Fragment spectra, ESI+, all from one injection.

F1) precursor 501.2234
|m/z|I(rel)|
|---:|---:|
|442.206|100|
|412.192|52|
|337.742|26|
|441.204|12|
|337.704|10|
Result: Ion formula C26H33N2O8+; adduct and structure open. This scan alone may not settle the call. Retention time: 169 s.

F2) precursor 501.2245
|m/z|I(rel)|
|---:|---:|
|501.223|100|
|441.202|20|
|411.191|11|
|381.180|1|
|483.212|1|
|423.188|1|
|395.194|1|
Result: Ion C26H33N2O8+, likely [M+H]+ of C26H32N2O8; structure open. Retention time: 170 s.
Assigned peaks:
  411.191 C23H27N2O5+ (loss of C3H6O3)
  441.202 C24H29N2O6+ (loss of C2H4O2)
  483.212 C26H31N2O7+ (loss of H2O)
  501.223 C26H33N2O8+ (precursor)

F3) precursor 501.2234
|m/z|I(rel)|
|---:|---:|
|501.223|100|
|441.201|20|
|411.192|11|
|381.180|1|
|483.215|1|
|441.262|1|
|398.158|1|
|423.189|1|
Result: Ion C26H33N2O8+, likely [M+H]+ of C26H32N2O8; structure open. Retention time: 171 s.
Assigned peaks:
  381.180 C22H25N2O4+
  411.192 C23H27N2O5+ (loss of C3H6O3)
  441.201 C24H29N2O6+ (loss of C2H4O2)
  501.223 C26H33N2O8+ (precursor)

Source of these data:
Organism or sample type: Phyla scaberrima
Mass spectrometer: Orbitrap Fusion
This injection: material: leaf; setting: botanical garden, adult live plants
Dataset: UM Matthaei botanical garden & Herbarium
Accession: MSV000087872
